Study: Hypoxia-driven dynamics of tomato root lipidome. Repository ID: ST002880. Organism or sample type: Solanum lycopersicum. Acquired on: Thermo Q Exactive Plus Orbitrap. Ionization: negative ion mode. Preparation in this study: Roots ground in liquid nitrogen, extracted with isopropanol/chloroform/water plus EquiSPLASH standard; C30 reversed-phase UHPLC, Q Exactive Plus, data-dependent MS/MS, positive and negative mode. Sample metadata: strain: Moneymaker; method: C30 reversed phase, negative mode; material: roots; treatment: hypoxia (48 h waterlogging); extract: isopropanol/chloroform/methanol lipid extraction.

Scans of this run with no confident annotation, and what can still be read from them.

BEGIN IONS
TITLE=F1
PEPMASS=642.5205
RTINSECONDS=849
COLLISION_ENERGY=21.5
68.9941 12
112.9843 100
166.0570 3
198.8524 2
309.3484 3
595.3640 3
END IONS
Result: Likely inorganic or metal-containing ion. A better scan would help confirm this. Estimated probability 0.78.

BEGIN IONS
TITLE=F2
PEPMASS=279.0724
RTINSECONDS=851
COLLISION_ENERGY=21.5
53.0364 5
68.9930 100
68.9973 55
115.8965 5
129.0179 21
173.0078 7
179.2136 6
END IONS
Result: Best ion formula, uncertain: C10H15O9-. A better scan would help confirm this.

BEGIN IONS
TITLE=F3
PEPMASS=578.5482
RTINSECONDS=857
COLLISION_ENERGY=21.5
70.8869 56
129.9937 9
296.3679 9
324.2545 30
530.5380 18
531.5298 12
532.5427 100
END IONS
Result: Likely inorganic or metal-containing ion. Estimated probability 0.65.
